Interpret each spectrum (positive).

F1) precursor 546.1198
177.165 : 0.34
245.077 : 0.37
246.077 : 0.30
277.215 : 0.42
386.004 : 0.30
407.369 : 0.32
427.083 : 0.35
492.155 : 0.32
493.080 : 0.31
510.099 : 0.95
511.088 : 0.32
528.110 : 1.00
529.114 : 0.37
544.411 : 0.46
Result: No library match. Formula: undetermined. Precursor loses H2O to 528.110, 2 H2O to 510.099. RT 11.8 min.

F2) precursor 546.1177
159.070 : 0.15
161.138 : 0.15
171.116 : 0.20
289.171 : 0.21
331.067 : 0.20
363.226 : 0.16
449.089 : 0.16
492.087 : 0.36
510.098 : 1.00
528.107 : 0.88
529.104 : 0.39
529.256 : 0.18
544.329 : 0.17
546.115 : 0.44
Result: Tentative composition C27H20N3O10+. This spectrum alone may not be enough to confirm it. RT 9.8 min.

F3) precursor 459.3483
107.089 : 0.06
119.085 : 0.07 = C9H11+
121.101 : 0.11 = C9H13+
149.097 : 1.00 = C10H13O+
149.126 : 0.07
150.101 : 0.14
151.104 : 0.06
165.092 : 0.18 = C10H13O2+
175.109 : 0.06
203.109 : 0.05
205.121 : 0.06 = C13H17O2+
266.115 : 0.06
423.316 : 0.05
457.332 : 0.15
Result: Tentative composition C29H47O4+. A better scan would help confirm this. RT 9.7 min.

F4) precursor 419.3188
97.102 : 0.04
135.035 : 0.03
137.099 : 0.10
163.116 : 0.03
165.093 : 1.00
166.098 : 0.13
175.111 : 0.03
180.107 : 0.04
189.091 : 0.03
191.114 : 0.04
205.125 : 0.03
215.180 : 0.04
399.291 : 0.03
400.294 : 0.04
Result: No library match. Formula candidates: C23H47O4S+ (score 0.09, explains 66%). RT 11.6 min.

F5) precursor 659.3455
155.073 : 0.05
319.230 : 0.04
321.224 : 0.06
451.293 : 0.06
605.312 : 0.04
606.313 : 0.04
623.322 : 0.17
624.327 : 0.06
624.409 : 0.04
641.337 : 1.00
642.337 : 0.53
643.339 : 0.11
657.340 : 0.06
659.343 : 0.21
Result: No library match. Formula: undetermined. Precursor loses H2O to 641.337, 2 H2O to 623.322. RT 10.1 min.

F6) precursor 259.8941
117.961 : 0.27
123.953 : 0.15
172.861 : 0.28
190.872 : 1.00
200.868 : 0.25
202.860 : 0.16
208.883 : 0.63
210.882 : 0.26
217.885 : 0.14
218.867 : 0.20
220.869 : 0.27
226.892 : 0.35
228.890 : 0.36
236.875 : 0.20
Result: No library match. Formula: undetermined. Precursor loses C2H2O to 217.885. RT 16.4 min.

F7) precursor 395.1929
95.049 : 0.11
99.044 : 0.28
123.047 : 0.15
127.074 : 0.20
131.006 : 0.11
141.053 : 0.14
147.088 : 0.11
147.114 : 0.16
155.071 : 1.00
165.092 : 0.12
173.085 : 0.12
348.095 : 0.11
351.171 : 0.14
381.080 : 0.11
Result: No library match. Formula: undetermined. RT 9.2 min.

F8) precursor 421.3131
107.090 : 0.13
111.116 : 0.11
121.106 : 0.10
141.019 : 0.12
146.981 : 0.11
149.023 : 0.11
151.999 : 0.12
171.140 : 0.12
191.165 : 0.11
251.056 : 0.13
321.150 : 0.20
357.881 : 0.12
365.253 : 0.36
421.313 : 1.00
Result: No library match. Formula: undetermined. Precursor loses C4H8 to 365.253. Low-mass fragments fit 111.116 C8H15+. RT 14.3 min.

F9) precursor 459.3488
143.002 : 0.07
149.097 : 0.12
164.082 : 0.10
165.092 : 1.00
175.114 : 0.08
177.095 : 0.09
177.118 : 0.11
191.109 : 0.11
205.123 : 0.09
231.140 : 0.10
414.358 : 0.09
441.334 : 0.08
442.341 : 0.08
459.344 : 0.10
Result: The ion is C29H47O4+. A better scan would help confirm this. RT 12.8 min.

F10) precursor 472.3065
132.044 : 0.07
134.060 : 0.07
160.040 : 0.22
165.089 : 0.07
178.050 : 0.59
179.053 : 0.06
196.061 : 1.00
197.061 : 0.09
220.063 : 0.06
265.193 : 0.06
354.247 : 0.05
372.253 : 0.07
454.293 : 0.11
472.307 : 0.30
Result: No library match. Formula: undetermined. Precursor loses H2O to 454.293. RT 9.2 min.

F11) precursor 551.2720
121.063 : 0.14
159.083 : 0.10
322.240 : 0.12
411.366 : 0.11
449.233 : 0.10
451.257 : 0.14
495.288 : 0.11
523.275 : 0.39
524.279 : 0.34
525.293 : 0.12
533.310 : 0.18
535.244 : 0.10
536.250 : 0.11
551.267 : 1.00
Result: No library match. Formula: undetermined. Precursor loses CO to 523.275. RT 10.9 min.

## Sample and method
Species: Homo sapiens
Acquired on: maXis
Study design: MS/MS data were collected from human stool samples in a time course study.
Material: stool
Method: maXis instrument, MS/MS
Title: Human Stool Study from Human Stool
Keywords: Human, Time Course, Stool
